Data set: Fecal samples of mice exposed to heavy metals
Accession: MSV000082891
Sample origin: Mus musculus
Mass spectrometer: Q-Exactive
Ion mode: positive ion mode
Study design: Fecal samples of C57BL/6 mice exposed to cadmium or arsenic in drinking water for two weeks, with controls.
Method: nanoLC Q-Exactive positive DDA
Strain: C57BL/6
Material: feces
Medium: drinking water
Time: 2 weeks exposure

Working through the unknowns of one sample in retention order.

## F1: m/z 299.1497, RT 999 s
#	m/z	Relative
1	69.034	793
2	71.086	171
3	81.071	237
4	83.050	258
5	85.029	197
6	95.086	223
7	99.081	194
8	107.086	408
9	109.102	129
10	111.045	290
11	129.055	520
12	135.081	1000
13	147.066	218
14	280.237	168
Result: Formula candidates: C15H23O6+ (96% of fragment height). If right, neutral C15H22O6, [M+H]+. Assuming C15H23O6+: fragments: 147.066 C6H11O4+, 135.081 C9H11O+, 129.055 C6H9O3+, 111.045 C6H7O2+, 109.102 C8H13+, 107.086 C8H11+, 99.081 C6H11O+, 95.086 C7H11+, 85.029 C4H5O2+, 83.050 C5H7O+, 81.071 C6H9+, 71.086 C5H11+, 69.034 C4H5O+.

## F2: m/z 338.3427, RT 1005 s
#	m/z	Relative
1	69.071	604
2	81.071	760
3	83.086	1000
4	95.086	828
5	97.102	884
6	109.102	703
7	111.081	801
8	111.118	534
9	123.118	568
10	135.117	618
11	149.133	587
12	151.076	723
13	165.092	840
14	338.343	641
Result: C22H44NO+; most likely C22H43NO as [M+H]+. No structure assigned. Estimated probability 0.87.
Assigned peaks: 69.071 = C5H9+; 81.071 = C6H9+; 83.086 = C6H11+; 95.086 = C7H11+; 97.102 = C7H13+; 109.102 = C8H13+; 111.081 = C7H11O+; 111.118 = C8H15+; 123.118 = C9H15+; 135.117 = C10H15+; 149.133 = C11H17+ loss of C11H27NO; 338.343 = precursor

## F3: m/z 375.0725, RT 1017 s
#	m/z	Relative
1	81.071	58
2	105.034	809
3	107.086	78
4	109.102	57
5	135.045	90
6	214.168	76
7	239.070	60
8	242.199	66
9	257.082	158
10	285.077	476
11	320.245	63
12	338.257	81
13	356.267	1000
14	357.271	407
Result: Fragments with one fitting formula: 109.102 C8H13+, 107.086 C8H11+, 81.071 C6H9+.

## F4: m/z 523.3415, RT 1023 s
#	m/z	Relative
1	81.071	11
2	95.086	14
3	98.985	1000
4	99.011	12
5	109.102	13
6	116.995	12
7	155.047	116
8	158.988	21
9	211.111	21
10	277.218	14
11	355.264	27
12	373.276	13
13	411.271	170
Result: Formula candidates: C31H48NaO5+ (92% of fragment height).

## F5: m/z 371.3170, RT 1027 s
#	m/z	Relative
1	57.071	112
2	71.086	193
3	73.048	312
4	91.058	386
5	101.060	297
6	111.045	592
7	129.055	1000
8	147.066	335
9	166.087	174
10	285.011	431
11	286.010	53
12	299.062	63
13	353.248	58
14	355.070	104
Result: [M+H]+ of C22H42O4; probably Di(2-ethylhexyl) adipate, CCCCC(CC)COC(=O)CCCCC(=O)OCC(CC)CCCC or a near isomer. Class: Fatty Acyls. Estimated probability 0.77.
Possible structures for C22H42O4 [M+H]+ (probability): 0.30 Di(2-ethylhexyl) adipate, CCCCC(CC)COC(=O)CCCCC(=O)OCC(CC)CCCC; 0.13 Dioctyl adipate, CCCCCCCCOC(=O)CCCCC(=O)OCCCCCCCC; 0.57 something else
Assigned peaks: 57.071 = C4H9+; 71.086 = C5H11+; 101.060 = C5H9O2+; 111.045 = C6H7O2+; 129.055 = C6H9O3+; 147.066 = C6H11O4+

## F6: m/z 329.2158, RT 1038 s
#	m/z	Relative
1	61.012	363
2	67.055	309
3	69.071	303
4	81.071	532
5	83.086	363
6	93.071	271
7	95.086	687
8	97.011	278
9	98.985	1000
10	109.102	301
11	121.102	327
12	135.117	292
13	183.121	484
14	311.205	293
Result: Neutral losses: H2O to 311.205. Fragments with one fitting formula: 135.117 C10H15+, 121.102 C9H13+, 109.102 C8H13+, 95.086 C7H11+, 93.071 C7H9+, 83.086 C6H11+, 81.071 C6H9+, 69.071 C5H9+, 67.055 C5H7+.

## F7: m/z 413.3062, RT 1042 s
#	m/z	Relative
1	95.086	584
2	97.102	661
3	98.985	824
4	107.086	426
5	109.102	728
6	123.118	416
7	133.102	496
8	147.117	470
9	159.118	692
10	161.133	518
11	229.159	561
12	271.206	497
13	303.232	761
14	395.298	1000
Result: Neutral losses: H2O to 395.298. Fragments with one fitting formula: 161.133 C12H17+, 159.118 C12H15+, 147.117 C11H15+, 133.102 C10H13+, 123.118 C9H15+, 109.102 C8H13+, 107.086 C8H11+, 97.102 C7H13+, 95.086 C7H11+.

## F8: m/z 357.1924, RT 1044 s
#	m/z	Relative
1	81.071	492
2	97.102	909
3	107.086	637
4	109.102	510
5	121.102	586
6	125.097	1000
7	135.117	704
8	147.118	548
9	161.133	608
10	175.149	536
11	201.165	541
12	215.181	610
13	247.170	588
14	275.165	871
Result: Formula candidates: C19H25N4O3+ (100% of fragment height). Fragments with one fitting formula: 161.133 C12H17+, 147.118 C11H15+, 135.117 C10H15+, 125.097 C8H13O+, 121.102 C9H13+, 109.102 C8H13+, 107.086 C8H11+, 97.102 C7H13+, 81.071 C6H9+.

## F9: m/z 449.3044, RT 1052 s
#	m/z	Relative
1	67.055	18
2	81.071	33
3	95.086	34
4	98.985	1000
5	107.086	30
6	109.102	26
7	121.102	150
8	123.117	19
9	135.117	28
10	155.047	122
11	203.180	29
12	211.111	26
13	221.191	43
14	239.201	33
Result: Tentative composition C23H46O6P+. Estimated probability 0.58.
Assigned peaks: 98.985 = H4O4P+; 121.102 = C9H13+; 155.047 = C4H12O4P+; 221.191 = C15H25O+

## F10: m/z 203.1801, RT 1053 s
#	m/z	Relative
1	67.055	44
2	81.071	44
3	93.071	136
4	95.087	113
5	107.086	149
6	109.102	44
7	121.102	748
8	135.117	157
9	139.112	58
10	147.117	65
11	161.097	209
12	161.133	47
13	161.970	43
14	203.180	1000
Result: Tentative composition C15H23+. The call may need more than this one scan. Estimated probability 0.54.
Assigned peaks: 67.055 = C5H7+ loss of C10H16; 81.071 = C6H9+ loss of C9H14; 93.071 = C7H9+ loss of C8H14; 95.087 = C7H11+ loss of C8H12; 107.086 = C8H11+ loss of C7H12; 109.102 = C8H13+ loss of C7H10; 121.102 = C9H13+ loss of C6H10; 135.117 = C10H15+ loss of C5H8; 147.117 = C11H15+ loss of C4H8; 161.133 = C12H17+ loss of C3H6; 203.180 = precursor

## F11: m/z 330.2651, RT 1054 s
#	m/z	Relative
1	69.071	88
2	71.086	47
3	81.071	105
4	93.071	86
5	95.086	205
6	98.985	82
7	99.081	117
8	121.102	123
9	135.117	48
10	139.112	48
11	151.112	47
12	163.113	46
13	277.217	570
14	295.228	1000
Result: Tentatively CCCCCC1OC1CC1OC1CCCCCCCC(=O)O or a related isomer (C18H32O4, [M+NH4]+). Estimated probability 0.51.
Possible structures for C18H32O4 [M+NH4]+ (probability): 0.22 CCCCCC1OC1CC1OC1CCCCCCCC(=O)O; 0.78 something else
Assigned peaks: 69.071 = C5H9+; 71.086 = C5H11+; 81.071 = C6H9+; 93.071 = C7H9+; 95.086 = C7H11+; 99.081 = C6H11O+; 121.102 = C9H13+; 135.117 = C10H15+ loss of C8H21NO4; 139.112 = C9H15O+ loss of C9H21NO3; 151.112 = C10H15O+ loss of C8H21NO3; 163.113 = C11H15O+ loss of C7H21NO3; 277.217 = C18H29O2+ loss of 2 H2O + NH3; 295.228 = C18H31O3+ loss of H2O + NH3

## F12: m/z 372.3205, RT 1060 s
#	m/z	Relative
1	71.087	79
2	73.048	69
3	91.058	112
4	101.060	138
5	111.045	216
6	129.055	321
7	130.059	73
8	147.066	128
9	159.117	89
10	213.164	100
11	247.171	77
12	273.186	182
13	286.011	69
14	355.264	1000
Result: Ion formula C22H43O4+; adduct and structure open. The selected precursor is its M+1 isotope peak.

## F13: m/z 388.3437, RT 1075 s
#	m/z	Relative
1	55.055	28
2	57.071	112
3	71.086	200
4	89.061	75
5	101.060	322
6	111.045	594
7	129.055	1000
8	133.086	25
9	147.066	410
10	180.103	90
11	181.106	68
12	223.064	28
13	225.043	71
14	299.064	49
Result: Tentative composition C22H46NO4+. This ion alone may not settle the call. Estimated probability 0.87.
Assigned peaks: 57.071 = C4H9+; 71.086 = C5H11+; 101.060 = C5H9O2+; 111.045 = C6H7O2+; 129.055 = C6H9O3+; 147.066 = C6H11O4+

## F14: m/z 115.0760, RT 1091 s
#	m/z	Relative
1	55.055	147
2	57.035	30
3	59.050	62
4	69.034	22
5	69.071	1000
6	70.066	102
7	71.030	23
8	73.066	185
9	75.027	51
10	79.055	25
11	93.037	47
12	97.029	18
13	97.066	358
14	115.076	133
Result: Neutral losses: H2O to 97.066, C2H2O to 73.066, CH2O2 to 69.071, C2H4O2 to 55.055. Fragments with one fitting formula: 97.066 C6H9O+, 73.066 C4H9O+, 70.066 C4H8N+, 69.071 C5H9+, 59.050 C3H7O+, 55.055 C4H7+.

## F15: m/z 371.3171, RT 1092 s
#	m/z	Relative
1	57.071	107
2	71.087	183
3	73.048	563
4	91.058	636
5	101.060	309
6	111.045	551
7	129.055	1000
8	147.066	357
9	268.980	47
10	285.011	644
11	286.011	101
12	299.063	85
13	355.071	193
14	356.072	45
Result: Tentatively Di(2-ethylhexyl) adipate, CCCCC(CC)COC(=O)CCCCC(=O)OCC(CC)CCCC (C22H42O4, [M+H]+). Estimated probability 0.63.
Possible structures for C22H42O4 [M+H]+ (probability): 0.63 Di(2-ethylhexyl) adipate, CCCCC(CC)COC(=O)CCCCC(=O)OCC(CC)CCCC; 0.09 Dioctyl adipate, CCCCCCCCOC(=O)CCCCC(=O)OCCCCCCCC; 0.28 something else
Assigned peaks: 57.071 = C4H9+; 71.087 = C5H11+; 101.060 = C5H9O2+; 111.045 = C6H7O2+; 129.055 = C6H9O3+; 147.066 = C6H11O4+

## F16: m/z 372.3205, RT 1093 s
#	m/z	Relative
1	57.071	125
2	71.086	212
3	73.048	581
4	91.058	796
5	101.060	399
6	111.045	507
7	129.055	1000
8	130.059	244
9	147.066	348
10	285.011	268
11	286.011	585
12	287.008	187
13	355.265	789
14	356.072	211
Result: Tentative composition C22H43O4+. The selected precursor is its M+1 isotope peak.

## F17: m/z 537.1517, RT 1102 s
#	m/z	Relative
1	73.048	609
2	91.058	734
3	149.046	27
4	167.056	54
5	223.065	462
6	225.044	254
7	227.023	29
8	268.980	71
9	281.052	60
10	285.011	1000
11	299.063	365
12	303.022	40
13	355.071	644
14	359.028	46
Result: Likely siloxane background ion. Estimated probability 0.95.

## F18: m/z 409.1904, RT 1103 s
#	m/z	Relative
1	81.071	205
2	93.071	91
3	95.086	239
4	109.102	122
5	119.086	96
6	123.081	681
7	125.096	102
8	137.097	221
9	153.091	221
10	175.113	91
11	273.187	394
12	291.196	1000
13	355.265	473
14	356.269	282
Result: Fragments with one fitting formula: 137.097 C9H13O+, 119.086 C9H11+, 109.102 C8H13+, 95.086 C7H11+, 93.071 C7H9+, 81.071 C6H9+.

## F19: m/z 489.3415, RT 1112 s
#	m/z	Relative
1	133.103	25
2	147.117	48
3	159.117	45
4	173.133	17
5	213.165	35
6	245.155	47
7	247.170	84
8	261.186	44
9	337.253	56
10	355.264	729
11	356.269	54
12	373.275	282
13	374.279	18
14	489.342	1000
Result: Fragments with one fitting formula: 159.117 C12H15+, 147.117 C11H15+.

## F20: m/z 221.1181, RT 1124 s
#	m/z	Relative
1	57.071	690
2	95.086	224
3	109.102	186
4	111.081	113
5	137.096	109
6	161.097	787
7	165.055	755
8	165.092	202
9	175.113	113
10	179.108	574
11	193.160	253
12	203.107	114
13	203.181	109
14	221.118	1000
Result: Ion formula C13H17O3+; adduct and structure open. A better scan would help confirm this. Estimated probability 0.98.
Assigned peaks: 57.071 = C4H9+ loss of C9H8O3; 95.086 = C7H11+ loss of C6H6O3; 109.102 = C8H13+ loss of C5H4O3; 111.081 = C7H11O+ loss of C6H6O2; 137.096 = C9H13O+ loss of C4H4O2; 161.097 = C11H13O+ loss of C2H4O2; 165.055 = C9H9O3+ loss of C4H8; 165.092 = C10H13O2+ loss of C3H4O; 175.113 = C12H15O+ loss of CH2O2; 179.108 = C11H15O2+ loss of C2H2O; 203.107 = C13H15O2+ loss of H2O; 221.118 = precursor

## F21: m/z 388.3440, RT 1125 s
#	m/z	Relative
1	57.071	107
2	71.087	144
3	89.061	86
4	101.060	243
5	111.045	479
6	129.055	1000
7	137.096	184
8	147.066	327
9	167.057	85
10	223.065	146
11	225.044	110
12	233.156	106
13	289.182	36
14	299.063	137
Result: Tentatively Di(2-ethylhexyl) adipate, CCCCC(CC)COC(=O)CCCCC(=O)OCC(CC)CCCC or a related isomer (C22H42O4, [M+NH4]+). Class: Fatty Acyls. Estimated probability 0.52.
Possible structures for C22H42O4 [M+NH4]+ (probability): 0.23 Di(2-ethylhexyl) adipate, CCCCC(CC)COC(=O)CCCCC(=O)OCC(CC)CCCC; 0.15 Dioctyl adipate, CCCCCCCCOC(=O)CCCCC(=O)OCCCCCCCC; 0.06 dioctan-2-yl hexanedioate, CCCCCCC(C)OC(=O)CCCCC(=O)OC(C)CCCCCC; 0.56 something else
Assigned peaks: 57.071 = C4H9+; 71.087 = C5H11+; 101.060 = C5H9O2+; 111.045 = C6H7O2+; 129.055 = C6H9O3+; 137.096 = C9H13O+; 147.066 = C6H11O4+

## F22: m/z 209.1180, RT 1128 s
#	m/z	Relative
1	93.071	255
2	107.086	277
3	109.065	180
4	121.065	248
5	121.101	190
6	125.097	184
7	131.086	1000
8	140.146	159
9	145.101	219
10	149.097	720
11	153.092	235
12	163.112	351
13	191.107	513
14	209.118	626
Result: Tentatively 12-hydroxyjasmonic acid, O=C(O)CC1CCC(=O)C1CC=CCCO or a related isomer (C12H18O4, [M+H-H2O]+). Estimated probability 0.61.
Possible structures for C12H18O4 [M+H-H2O]+ (probability): 0.22 12-hydroxyjasmonic acid, O=C(O)CC1CCC(=O)C1CC=CCCO; 0.06 4'-hydroxyjasmonic acid, CC(O)C=CCC1C(=O)CCC1CC(=O)O; 0.72 something else
Assigned peaks: 93.071 = C7H9+ loss of C5H8O3; 107.086 = C8H11+ loss of C4H6O3; 109.065 = C7H9O+ loss of C5H8O2; 121.065 = C8H9O+ loss of C4H8O2; 121.101 = C9H13+ loss of C3H4O3; 125.097 = C8H13O+ loss of C4H4O2; 131.086 = C10H11+ loss of C2H6O3; 145.101 = C11H13+ loss of CH2O2 + H2O; 149.097 = C10H13O+ loss of C2H4O2; 153.092 = C9H13O2+ loss of C3H4O; 163.112 = C11H15O+ loss of CH2O2; 191.107 = C12H15O2+ loss of H2O; 209.118 = precursor

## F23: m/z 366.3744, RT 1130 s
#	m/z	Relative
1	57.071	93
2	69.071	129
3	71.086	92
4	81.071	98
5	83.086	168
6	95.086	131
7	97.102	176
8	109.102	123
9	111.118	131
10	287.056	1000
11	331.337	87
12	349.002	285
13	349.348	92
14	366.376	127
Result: Fragments with one fitting formula: 111.118 C8H15+, 109.102 C8H13+, 97.102 C7H13+, 95.086 C7H11+, 83.086 C6H11+, 81.071 C6H9+, 71.086 C5H11+, 69.071 C5H9+, 57.071 C4H9+.

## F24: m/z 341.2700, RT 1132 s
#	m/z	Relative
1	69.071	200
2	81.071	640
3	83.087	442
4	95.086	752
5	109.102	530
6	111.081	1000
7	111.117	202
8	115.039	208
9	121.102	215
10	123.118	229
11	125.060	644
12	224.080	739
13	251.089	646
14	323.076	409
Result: C20H37O4+; most likely C20H36O4 as [M+H]+. No structure assigned. Estimated probability 0.85.
Assigned peaks: 69.071 = C5H9+; 81.071 = C6H9+; 83.087 = C6H11+; 95.086 = C7H11+; 109.102 = C8H13+; 111.081 = C7H11O+; 111.117 = C8H15+; 115.039 = C5H7O3+; 121.102 = C9H13+; 123.118 = C9H15+; 125.060 = C7H9O2+

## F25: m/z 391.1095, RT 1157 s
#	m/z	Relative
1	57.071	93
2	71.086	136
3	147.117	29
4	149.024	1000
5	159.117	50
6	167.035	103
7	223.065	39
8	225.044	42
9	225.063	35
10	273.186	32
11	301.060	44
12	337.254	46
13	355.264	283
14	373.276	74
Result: Fragments with one fitting formula: 71.086 C5H11+, 57.071 C4H9+.

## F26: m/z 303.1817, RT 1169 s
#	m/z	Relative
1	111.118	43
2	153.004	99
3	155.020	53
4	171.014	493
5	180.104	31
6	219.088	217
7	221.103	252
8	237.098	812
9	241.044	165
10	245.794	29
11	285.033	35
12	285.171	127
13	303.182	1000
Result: Neutral losses: H2O to 285.171. Fragments with one fitting formula: 111.118 C8H15+.

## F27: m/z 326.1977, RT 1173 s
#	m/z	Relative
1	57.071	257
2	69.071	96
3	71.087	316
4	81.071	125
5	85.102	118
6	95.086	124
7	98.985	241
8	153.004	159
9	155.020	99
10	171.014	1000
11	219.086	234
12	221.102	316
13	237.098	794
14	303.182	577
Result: Fragments with one fitting formula: 95.086 C7H11+, 85.102 C6H13+, 81.071 C6H9+, 71.087 C5H11+, 69.071 C5H9+, 57.071 C4H9+.

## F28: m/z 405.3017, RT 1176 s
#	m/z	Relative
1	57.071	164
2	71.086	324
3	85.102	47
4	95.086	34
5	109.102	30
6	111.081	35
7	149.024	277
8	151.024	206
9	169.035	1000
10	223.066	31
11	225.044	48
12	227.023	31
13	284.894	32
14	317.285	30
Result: Tentative composition C25H41O4+. Much of the strong signal is not assigned to this ion.

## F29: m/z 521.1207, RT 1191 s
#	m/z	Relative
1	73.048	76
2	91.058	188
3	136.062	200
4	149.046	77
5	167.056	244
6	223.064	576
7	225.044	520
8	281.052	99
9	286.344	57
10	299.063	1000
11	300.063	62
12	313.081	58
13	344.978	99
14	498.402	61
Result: Likely siloxane background ion. Estimated probability 0.95.

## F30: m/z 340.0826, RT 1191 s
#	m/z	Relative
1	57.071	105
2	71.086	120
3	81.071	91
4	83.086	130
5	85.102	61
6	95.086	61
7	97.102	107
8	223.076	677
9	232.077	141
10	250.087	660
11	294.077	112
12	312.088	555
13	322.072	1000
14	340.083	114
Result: C18H14NO6+; most likely C18H13NO6 as [M+H]+. No structure assigned. Estimated probability 0.84.
Possible structures for C18H13NO6 [M+H]+ (probability): 0.18 O=C(O)c1ccc2c(c1)C(=O)N(C(Cc1ccccc1)C(=O)O)C2=O; 0.10 3,4-bis(4-hydroxyphenyl)-1H-pyrrole-2,5-dicarboxylic acid, O=C(O)c1[nH]c(C(=O)O)c(-c2ccc(O)cc2)c1-c1ccc(O)cc1; 0.72 something else
Assigned peaks: 223.076 = C15H11O2+ loss of C3H3NO4; 232.077 = C16H10NO+ loss of C2H4O5; 250.087 = C16H12NO2+ loss of C2H2O4; 294.077 = C17H12NO4+ loss of CH2O2; 312.088 = C17H14NO5+ loss of CO; 322.072 = C18H12NO5+ loss of H2O; 340.083 = precursor
